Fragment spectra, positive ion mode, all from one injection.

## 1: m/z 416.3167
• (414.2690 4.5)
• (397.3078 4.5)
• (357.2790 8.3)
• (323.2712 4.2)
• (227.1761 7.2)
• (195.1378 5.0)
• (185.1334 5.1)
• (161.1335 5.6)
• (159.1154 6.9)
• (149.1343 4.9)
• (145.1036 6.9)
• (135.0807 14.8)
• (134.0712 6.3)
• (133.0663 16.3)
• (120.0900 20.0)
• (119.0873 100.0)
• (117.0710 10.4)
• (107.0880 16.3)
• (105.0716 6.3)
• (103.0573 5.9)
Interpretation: Tentative composition C26H42NO3+. (p = 0.66). It comes off at 8.7 min.
Peaks: m/z 105.0716 C8H9+; m/z 117.0710 C9H9+; m/z 119.0873 C9H11+; m/z 133.0663 C9H9O+; m/z 135.0807 C9H11O+; m/z 149.1343 C11H17+; m/z 159.1154 C12H15+; m/z 161.1335 C12H17+; m/z 185.1334 C14H17+; m/z 195.1378 C12H19O2+; m/z 323.2712 C24H35+ (C2H7NO3 lost); m/z 357.2790 C24H37O2+ (C2H5NO lost)

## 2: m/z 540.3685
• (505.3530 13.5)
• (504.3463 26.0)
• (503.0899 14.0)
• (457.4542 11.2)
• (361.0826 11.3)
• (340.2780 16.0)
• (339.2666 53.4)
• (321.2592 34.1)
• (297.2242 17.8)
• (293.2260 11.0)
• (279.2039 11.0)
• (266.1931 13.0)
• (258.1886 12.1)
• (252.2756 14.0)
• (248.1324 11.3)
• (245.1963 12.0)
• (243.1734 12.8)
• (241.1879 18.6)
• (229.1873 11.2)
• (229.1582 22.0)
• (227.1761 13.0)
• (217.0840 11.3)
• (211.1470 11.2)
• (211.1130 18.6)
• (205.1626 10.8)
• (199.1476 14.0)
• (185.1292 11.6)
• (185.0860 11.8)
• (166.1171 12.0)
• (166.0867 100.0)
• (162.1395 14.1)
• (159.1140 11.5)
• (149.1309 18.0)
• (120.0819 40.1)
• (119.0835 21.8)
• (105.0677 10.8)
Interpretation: [M+H]+ of C33H49NO5; probably Phe-DCA, CC(CCC(=O)NC(Cc1ccccc1)C(=O)O)C1CCC2C3CCC4CC(O)CCC4(C)C3CC(O)C12C or a near isomer. (p = 0.84). It comes off at 8.9 min.
Chance of each structure for C33H49NO5 [M+H]+: 0.17 Phe-DCA, CC(CCC(=O)NC(Cc1ccccc1)C(=O)O)C1CCC2C3CCC4CC(O)CCC4(C)C3CC(O)C12C; 0.08 CC(CCC(=O)NC(Cc1ccccc1)C(=O)O)C1CCC2C3C(O)CC4CCCCC4(C)C3CC(O)C12C (in silico); 0.05 Phenylalanine conjugated chenodeoxycholic acid, CC(CCC(=O)NC(Cc1ccccc1)C(=O)O)C1CCC2C3C(O)CC4CC(O)CCC4(C)C3CCC12C; 0.70 none of these
Peaks: m/z 120.0819 C8H10N+; m/z 149.1309 C11H17+; m/z 166.0867 C9H12NO2+; m/z 199.1476 C15H19+; m/z 211.1130 C15H15O+; m/z 211.1470 C16H19+; m/z 217.0840 C13H13O3+; m/z 229.1582 C16H21O+; m/z 243.1734 C17H23O+; m/z 266.1931 C19H24N+; m/z 293.2260 C22H29+; m/z 297.2242 C21H29O+; m/z 321.2592 C24H33+; m/z 339.2666 C24H35O+; m/z 504.3463 C33H46NO3+ (2 H2O lost)

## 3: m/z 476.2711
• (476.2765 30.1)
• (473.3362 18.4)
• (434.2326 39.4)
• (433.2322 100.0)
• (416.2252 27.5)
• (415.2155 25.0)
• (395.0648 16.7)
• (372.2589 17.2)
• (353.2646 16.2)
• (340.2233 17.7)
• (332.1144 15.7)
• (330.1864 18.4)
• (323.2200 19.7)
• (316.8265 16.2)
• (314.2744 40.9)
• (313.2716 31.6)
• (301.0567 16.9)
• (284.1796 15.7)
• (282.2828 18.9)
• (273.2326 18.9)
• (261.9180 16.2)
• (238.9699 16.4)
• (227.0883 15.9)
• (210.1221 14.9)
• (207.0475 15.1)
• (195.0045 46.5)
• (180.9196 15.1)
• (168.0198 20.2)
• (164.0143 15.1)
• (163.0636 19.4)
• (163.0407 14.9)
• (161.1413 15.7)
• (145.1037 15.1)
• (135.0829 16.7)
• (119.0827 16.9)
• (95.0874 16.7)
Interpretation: A weak lead: LPE 16:0, C21H44NO7P, [M+Na]+. It comes off at 9.1 min.

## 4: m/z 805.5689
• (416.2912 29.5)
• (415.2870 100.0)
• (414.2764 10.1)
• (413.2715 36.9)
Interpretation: Tentative composition C48H78NaO8+. Likely class: Steroids and steroid derivatives. (p = 0.64). It comes off at 7.8 min.
Chance of each structure for C48H78O8 [M+Na]+: 0.13 CC(CCC(=O)OC1CCC2(C)C(C1)CC(O)C1C2CC(O)C2(C)C(C(C)CCC(=O)O)CCC12)C1CCC2C3CCC4CC(O)CCC4(C)C3CC(O)C12C; 0.11 CC(CCC(=O)OC1CCC2(C)C(C1)CC(O)C1C2CC(O)C2(C)C(C(C)CCC(=O)O)CCC12)C1CCC2C3C(O)CC4CC(O)CCC4(C)C3CCC12C; 0.76 none of these
Peaks: m/z 413.2715 C26H37O4+

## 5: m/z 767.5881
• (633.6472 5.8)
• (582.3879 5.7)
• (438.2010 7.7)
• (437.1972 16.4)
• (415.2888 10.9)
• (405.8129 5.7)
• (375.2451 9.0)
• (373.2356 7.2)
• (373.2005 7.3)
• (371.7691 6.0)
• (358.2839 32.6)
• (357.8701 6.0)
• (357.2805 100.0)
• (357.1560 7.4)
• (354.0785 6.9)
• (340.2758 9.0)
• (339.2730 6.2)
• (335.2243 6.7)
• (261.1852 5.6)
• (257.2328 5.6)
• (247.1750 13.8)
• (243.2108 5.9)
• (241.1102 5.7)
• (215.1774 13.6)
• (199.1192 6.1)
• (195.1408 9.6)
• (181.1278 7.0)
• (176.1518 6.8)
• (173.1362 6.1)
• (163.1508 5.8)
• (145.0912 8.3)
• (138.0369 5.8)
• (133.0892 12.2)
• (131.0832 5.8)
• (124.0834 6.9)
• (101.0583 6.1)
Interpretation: Tentative composition C48H79O7+. (p = 0.59). It comes off at 8.3 min.
Peaks: m/z 101.0583 C5H9O2+; m/z 215.1774 C16H23+; m/z 243.2108 C18H27+; m/z 261.1852 C17H25O2+; m/z 335.2243 C20H31O4+; m/z 357.2805 C24H37O2+; m/z 373.2005 C22H29O5+; m/z 373.2356 C23H33O4+; m/z 415.2888 C26H39O4+

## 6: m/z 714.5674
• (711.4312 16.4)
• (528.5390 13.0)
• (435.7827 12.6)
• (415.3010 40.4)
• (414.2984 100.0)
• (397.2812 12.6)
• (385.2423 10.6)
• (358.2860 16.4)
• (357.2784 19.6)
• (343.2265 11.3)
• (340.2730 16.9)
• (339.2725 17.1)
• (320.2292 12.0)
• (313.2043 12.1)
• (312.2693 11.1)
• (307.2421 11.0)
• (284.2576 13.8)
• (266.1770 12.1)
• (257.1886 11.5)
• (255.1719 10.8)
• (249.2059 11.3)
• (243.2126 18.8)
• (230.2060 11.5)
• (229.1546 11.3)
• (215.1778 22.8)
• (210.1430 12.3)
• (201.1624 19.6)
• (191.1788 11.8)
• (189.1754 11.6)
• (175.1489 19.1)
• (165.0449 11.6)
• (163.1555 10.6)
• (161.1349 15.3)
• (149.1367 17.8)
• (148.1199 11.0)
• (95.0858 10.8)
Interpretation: Tentative composition C44H76NO6+. (p = 0.56). It comes off at 13.4 min.
Peaks: m/z 95.0858 C7H11+; m/z 175.1489 C13H19+; m/z 191.1788 C14H23+; m/z 201.1624 C15H21+; m/z 215.1778 C16H23+; m/z 243.2126 C18H27+; m/z 249.2059 C13H29O4+; m/z 255.1719 C18H23O+; m/z 257.1886 C18H25O+; m/z 266.1770 C15H24NO3+; m/z 284.2576 C17H34NO2+; m/z 307.2421 C23H31+; m/z 312.2693 C22H34N+; m/z 339.2725 C24H35O+; m/z 343.2265 C22H31O3+; m/z 357.2784 C24H37O2+; m/z 414.2984 C26H40NO3+; m/z 528.5390 C33H70NO3+ (C11H6O3 lost)

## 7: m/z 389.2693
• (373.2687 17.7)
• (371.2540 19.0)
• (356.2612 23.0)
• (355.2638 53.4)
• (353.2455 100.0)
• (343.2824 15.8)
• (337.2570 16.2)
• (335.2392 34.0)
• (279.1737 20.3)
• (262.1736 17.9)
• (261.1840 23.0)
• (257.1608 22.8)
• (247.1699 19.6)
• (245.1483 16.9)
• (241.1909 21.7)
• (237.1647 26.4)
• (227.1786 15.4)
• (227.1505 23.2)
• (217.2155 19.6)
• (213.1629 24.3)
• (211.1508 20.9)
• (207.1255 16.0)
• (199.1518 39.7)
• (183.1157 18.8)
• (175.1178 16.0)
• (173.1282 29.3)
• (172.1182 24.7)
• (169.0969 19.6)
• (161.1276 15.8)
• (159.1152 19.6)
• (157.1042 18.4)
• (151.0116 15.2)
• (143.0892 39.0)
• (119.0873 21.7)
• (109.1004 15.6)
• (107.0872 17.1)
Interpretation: The ion is C24H37O4+. Much of the strong signal is not assigned to this ion. It comes off at 6.2 min.

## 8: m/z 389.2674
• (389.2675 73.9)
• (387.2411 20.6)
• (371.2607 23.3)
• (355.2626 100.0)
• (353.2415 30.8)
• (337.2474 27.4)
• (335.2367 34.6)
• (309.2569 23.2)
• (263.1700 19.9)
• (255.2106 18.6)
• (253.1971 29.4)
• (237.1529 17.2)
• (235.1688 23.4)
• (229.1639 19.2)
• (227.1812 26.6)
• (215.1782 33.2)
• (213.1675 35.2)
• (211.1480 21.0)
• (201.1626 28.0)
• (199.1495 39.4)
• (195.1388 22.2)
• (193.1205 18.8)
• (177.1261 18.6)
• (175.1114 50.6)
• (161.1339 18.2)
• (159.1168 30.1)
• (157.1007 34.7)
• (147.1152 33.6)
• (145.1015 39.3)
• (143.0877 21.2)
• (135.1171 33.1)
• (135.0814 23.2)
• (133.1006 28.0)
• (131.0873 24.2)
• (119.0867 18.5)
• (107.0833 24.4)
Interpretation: The ion is C24H37O4+. Likely class: Steroids and steroid derivatives. (p = 0.98). It comes off at 7.5 min.
Chance of each structure: 0.06 3beta-Hydroxy-19-oxochol-5-en-24-oic Acid, CC(CCC(=O)O)C1CCC2C3CC=C4CC(O)CCC4(C=O)C3CCC12C as [M+H]+; 0.05 CC(CCC(=O)O)C1CCC2C3C(O)C(=O)C4CC(O)CCC4(C)C3CCC12C as [M+H-H2O]+; 0.04 3,6-Diketocholanic acid, CC(CCC(=O)O)C1CCC2C3CC(=O)C4CC(=O)CCC4(C)C3CCC12C as [M+H]+; 0.85 none of these
Peaks: m/z 119.0867 C9H11+; m/z 131.0873 C10H11+; m/z 133.1006 C10H13+; m/z 135.0814 C9H11O+; m/z 135.1171 C10H15+; m/z 145.1015 C11H13+; m/z 147.1152 C11H15+; m/z 157.1007 C12H13+; m/z 159.1168 C12H15+; m/z 161.1339 C12H17+; m/z 175.1114 C12H15O+; m/z 177.1261 C12H17O+; m/z 193.1205 C12H17O2+ (C12H20O2 lost); m/z 195.1388 C12H19O2+ (C12H18O2 lost); m/z 199.1495 C15H19+ (C9H18O4 lost); m/z 201.1626 C15H21+ (C9H16O4 lost); m/z 211.1480 C16H19+ (C8H18O4 lost); m/z 215.1782 C16H23+ (C8H14O4 lost); m/z 227.1812 C17H23+ (C7H14O4 lost); m/z 235.1688 C15H23O2+ (C9H14O2 lost); m/z 253.1971 C19H25+ (C5H12O4 lost); m/z 255.2106 C19H27+ (C5H10O4 lost); m/z 309.2569 C23H33+ (CH4O4 lost); m/z 335.2367 C24H31O+ (3 H2O lost); m/z 371.2607 C24H35O3+ (H2O lost); m/z 389.2675 C24H37O4+ precursor

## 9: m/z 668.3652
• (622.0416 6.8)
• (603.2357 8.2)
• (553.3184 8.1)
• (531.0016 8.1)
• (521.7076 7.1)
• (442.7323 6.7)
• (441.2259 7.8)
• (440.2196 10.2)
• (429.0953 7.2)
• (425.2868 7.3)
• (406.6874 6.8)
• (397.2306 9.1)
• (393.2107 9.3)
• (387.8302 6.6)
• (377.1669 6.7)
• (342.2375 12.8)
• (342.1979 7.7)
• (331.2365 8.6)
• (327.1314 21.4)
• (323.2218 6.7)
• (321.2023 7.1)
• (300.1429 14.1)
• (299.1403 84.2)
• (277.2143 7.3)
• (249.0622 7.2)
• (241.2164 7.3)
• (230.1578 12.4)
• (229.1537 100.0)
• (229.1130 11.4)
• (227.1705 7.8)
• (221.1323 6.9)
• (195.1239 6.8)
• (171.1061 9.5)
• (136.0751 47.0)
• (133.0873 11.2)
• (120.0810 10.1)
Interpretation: Tentative composition C35H50N5O8+. (p = 0.52). It comes off at 5.1 min.
Peaks: m/z 120.0810 C8H10N+; m/z 136.0751 C8H10NO+; m/z 221.1323 C17H17+; m/z 229.1130 C5H17N4O6+; m/z 229.1537 C11H21N2O3+; m/z 241.2164 C15H29O2+; m/z 321.2023 C14H29N2O6+; m/z 440.2196 C24H30N3O5+

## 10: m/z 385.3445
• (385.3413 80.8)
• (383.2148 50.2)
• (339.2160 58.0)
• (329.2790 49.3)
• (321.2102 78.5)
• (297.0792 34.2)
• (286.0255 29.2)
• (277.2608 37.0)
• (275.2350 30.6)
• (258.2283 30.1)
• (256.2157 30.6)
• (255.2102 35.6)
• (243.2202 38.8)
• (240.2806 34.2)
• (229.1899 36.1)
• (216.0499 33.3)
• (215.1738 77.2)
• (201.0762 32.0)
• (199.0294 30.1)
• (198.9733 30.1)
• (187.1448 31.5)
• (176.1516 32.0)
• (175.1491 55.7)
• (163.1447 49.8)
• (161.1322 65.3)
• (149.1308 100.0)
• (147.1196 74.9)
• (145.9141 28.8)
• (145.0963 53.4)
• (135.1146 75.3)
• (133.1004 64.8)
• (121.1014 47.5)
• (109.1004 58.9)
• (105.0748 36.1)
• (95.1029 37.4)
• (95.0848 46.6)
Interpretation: Tentative composition C27H45O+. Much of the strong signal is not assigned to this ion. It comes off at 10.3 min.

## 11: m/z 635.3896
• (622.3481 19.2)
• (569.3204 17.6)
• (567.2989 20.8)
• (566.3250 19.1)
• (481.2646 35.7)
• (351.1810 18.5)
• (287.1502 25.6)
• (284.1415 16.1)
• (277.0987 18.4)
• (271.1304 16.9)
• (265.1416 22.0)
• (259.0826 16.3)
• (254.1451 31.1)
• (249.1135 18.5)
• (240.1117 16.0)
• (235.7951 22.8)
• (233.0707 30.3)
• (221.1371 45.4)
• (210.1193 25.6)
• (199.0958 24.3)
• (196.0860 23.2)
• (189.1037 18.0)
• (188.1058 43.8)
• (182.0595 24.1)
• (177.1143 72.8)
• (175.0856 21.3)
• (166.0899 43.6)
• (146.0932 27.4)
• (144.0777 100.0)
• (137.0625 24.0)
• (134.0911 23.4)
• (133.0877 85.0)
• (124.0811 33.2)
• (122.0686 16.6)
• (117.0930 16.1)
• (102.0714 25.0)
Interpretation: [M+H]+ of C28H58O15; best candidate, uncertain: HO-PEG14-OH, OCCOCCOCCOCCOCCOCCOCCOCCOCCOCCOCCOCCOCCOCCO. (p = 0.67). It comes off at 6.6 min.
Chance of each structure for C28H58O15 [M+H]+: 0.67 HO-PEG14-OH, OCCOCCOCCOCCOCCOCCOCCOCCOCCOCCOCCOCCOCCOCCO; 0.33 none of these
Peaks: m/z 117.0930 C6H13O2+; m/z 133.0877 C6H13O3+; m/z 177.1143 C8H17O4+; m/z 199.0958 C10H15O4+; m/z 221.1371 C10H21O5+; m/z 249.1135 C14H17O4+; m/z 259.0826 C11H15O7+; m/z 265.1416 C15H21O4+; m/z 271.1304 C17H19O3+; m/z 287.1502 C14H23O6+; m/z 569.3204 C26H49O13+ (C2H10O2 lost)

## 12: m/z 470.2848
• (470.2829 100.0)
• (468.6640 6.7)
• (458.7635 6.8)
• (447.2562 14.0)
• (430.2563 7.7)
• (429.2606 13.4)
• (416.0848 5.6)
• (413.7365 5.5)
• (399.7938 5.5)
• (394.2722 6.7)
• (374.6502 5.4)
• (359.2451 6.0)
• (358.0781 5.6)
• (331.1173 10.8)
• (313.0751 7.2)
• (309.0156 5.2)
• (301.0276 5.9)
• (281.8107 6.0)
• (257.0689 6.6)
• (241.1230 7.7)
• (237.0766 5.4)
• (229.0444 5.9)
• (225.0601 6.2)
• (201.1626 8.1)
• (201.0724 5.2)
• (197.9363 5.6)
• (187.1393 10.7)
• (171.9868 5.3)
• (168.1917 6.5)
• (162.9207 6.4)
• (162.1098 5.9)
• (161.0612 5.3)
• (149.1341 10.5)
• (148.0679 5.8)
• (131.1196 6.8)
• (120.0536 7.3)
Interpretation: Tentative composition C26H41NNaO5+. This ion alone may not settle the call. It comes off at 6.9 min.

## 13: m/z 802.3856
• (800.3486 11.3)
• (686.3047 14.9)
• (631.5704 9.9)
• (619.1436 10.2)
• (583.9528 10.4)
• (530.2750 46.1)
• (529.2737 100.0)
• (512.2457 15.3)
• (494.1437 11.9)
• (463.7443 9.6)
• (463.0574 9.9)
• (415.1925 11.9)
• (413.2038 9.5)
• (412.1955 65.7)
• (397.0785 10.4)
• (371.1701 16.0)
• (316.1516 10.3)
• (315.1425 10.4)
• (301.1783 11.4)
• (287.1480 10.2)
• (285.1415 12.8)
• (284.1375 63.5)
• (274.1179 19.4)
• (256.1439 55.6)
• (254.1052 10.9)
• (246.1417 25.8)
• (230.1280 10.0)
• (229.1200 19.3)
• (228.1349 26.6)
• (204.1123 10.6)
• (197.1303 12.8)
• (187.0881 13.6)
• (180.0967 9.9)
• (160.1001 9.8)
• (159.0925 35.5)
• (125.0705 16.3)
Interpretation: C40H52N9O9+; most likely C40H51N9O9 as [M+H]+. No structure assigned. (p = 0.88). It comes off at 5.3 min.
Chance of each structure for C40H51N9O9 [M+H]+: 0.18 CC(C)C(NC(=O)C(CCC(N)=O)NC(=O)C(Cc1c[nH]c2ccccc12)NC(=O)C1CCCN1C(=O)C(Cc1c[nH]c2ccccc12)NC(=O)C(N)CO)C(=O)O (in silico); 0.82 none of these
Peaks: m/z 125.0705 C6H9N2O+; m/z 159.0925 C10H11N2+; m/z 187.0881 C11H11N2O+; m/z 204.1123 C11H14N3O+; m/z 228.1349 C10H18N3O3+; m/z 230.1280 C13H16N3O+; m/z 256.1439 C15H18N3O+; m/z 463.0574 C21H11N4O9+

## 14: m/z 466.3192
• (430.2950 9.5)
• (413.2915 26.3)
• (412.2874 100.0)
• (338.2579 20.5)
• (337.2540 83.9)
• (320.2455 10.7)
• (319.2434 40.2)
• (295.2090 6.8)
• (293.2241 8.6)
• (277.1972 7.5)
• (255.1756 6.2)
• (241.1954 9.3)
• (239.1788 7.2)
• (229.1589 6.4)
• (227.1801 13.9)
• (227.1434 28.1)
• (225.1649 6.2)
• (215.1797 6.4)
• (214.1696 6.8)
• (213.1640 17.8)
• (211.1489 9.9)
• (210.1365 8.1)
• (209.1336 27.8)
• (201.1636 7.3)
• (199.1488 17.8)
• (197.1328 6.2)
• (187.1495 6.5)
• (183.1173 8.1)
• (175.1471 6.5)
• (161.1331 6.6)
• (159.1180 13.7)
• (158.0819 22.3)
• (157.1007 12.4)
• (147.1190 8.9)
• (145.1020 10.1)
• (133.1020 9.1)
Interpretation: [M+H]+ of C26H43NO6, probably glycocholic acid, CC(CCC(=O)NCC(=O)O)C1CCC2C3C(O)CC4CC(O)CCC4(C)C3CC(O)C12C. Likely class: Steroids and steroid derivatives. (p = 0.89). It comes off at 6.4 min.
Chance of each structure for C26H43NO6 [M+H]+: 0.89 glycocholic acid, CC(CCC(=O)NCC(=O)O)C1CCC2C3C(O)CC4CC(O)CCC4(C)C3CC(O)C12C; 0.11 none of these
Peaks: m/z 133.1020 C10H13+; m/z 145.1020 C11H13+; m/z 157.1007 C12H13+; m/z 158.0819 C7H12NO3+ (*C(C)CCC(=O)NCC(=O)O); m/z 159.1180 C12H15+; m/z 161.1331 C12H17+; m/z 175.1471 C13H19+; m/z 183.1173 C14H15+; m/z 187.1495 C14H19+; m/z 197.1328 C15H17+; m/z 199.1488 C15H19+; m/z 201.1636 C15H21+; m/z 209.1336 C16H17+; m/z 211.1489 C16H19+; m/z 213.1640 C16H21+; m/z 215.1797 C16H23+; m/z 225.1649 C17H21+; m/z 227.1434 C16H19O+; m/z 227.1801 C17H23+; m/z 229.1589 C16H21O+; m/z 239.1788 C18H23+; m/z 241.1954 C18H25+; m/z 255.1756 C18H23O+; m/z 295.2090 C14H31O6+ (C12H13N lost); m/z 319.2434 C24H31+ (C2H13NO6 lost); m/z 337.2540 C24H33O+ (C2H11NO5 lost); m/z 412.2874 C26H38NO3+ (3 H2O lost); m/z 430.2950 C26H40NO4+ (2 H2O lost)

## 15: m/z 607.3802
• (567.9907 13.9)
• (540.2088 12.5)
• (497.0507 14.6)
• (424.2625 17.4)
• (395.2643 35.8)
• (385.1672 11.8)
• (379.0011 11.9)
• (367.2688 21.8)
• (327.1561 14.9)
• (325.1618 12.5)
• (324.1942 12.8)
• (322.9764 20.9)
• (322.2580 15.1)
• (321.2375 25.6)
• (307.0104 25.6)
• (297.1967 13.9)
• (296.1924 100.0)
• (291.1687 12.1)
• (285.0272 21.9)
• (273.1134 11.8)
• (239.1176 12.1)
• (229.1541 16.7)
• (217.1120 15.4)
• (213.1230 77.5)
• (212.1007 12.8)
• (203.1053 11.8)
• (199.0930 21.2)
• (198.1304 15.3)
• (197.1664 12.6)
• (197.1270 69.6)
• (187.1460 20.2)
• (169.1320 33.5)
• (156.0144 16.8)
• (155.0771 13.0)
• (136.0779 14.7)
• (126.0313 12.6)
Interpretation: [M+H]+ of C30H50N6O7; a weak lead is CC(C)C(NC(=O)C1CCCN1)C(=O)NC(C(=O)NC(C(=O)N1CCCC1C(=O)N1CCCC1C(=O)O)C(C)C)C(C)C or something close to it. (p = 0.50). It comes off at 3.6 min.
Chance of each structure for C30H50N6O7 [M+H]+: 0.40 CC(C)C(NC(=O)C1CCCN1)C(=O)NC(C(=O)NC(C(=O)N1CCCC1C(=O)N1CCCC1C(=O)O)C(C)C)C(C)C; 0.60 none of these
Peaks: m/z 197.1664 C11H21N2O+; m/z 213.1230 C10H17N2O3+; m/z 229.1541 C11H21N2O3+; m/z 239.1176 C15H15N2O+; m/z 296.1924 C10H26N5O5+

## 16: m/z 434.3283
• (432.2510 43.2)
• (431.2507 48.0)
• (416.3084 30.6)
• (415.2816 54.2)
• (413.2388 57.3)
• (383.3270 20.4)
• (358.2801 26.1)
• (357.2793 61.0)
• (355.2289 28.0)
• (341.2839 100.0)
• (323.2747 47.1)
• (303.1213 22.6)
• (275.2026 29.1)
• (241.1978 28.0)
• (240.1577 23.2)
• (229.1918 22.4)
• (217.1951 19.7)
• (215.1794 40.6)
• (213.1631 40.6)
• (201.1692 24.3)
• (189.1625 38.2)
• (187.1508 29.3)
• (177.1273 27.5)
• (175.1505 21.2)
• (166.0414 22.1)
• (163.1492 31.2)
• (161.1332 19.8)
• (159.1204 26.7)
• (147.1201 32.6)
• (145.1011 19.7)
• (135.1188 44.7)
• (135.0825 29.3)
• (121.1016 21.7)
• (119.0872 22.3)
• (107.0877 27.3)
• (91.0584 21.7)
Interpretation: [M+H]+ of C26H43NO4; probably Glycolithocholic acid, CC(CCC(=O)NCC(=O)O)C1CCC2C3CCC4CC(O)CCC4(C)C3CCC12C or a near isomer. (p = 0.89). It comes off at 8.7 min.
Chance of each structure: 0.28 Glycolithocholic acid, CC(CCC(=O)NCC(=O)O)C1CCC2C3CCC4CC(O)CCC4(C)C3CCC12C as [M+H]+; 0.07 CC(=O)OC1CCC2(C)C(=CCC3C2CCC2(C)C(C(C)CCC(=O)O)CCC32)C1 as [M+NH4]+; 0.65 none of these
Peaks: m/z 119.0872 C9H11+; m/z 121.1016 C9H13+; m/z 135.1188 C10H15+; m/z 145.1011 C11H13+; m/z 161.1332 C12H17+; m/z 163.1492 C12H19+; m/z 177.1273 C12H17O+; m/z 189.1625 C14H21+; m/z 213.1631 C16H21+; m/z 215.1794 C16H23+; m/z 217.1951 C16H25+; m/z 240.1577 C13H22NO3+ (C13H22O lost); m/z 241.1978 C18H25+ (C8H19NO4 lost); m/z 275.2026 C18H27O2+ (C8H17NO2 lost); m/z 323.2747 C24H35+ (C2H9NO4 lost); m/z 341.2839 C24H37O+ (C2H7NO3 lost); m/z 357.2793 C24H37O2+ (C2H7NO2 lost)

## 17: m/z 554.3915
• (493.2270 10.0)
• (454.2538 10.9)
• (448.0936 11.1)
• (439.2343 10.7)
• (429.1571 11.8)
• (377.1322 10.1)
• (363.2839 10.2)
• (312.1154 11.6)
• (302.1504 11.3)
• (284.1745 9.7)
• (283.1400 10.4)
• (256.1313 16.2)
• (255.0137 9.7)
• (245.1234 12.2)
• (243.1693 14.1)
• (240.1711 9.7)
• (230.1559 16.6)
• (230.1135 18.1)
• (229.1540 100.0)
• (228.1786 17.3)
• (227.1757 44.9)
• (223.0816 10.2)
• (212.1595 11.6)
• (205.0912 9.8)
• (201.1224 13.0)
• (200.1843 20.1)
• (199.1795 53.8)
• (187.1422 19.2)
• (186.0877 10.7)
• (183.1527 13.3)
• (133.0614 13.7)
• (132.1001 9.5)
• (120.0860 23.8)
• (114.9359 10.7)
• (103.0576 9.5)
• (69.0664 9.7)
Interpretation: C28H52N5O6+; most likely C28H51N5O6 as [M+H]+. No structure assigned. Likely class: Polypeptides. This scan alone may not settle the call. (p = 0.91). It comes off at 4.9 min.
Peaks: m/z 133.0614 C4H9N2O3+; m/z 186.0877 C7H12N3O3+; m/z 199.1795 C11H23N2O+; m/z 201.1224 C9H17N2O3+; m/z 205.0912 C6H13N4O4+; m/z 223.0816 C9H11N4O3+; m/z 227.1757 C12H23N2O2+; m/z 229.1540 C11H21N2O3+; m/z 230.1135 C9H16N3O4+; m/z 240.1711 C12H22N3O2+; m/z 243.1693 C12H23N2O3+; m/z 245.1234 C9H17N4O4+; m/z 283.1400 C12H19N4O4+; m/z 302.1504 C16H20N3O3+

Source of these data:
Source: Homo sapiens
Acquired on: maXis
Study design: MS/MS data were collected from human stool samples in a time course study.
Material: stool
Method: maXis instrument, MS/MS
Dataset: Human Stool Study from Human Stool
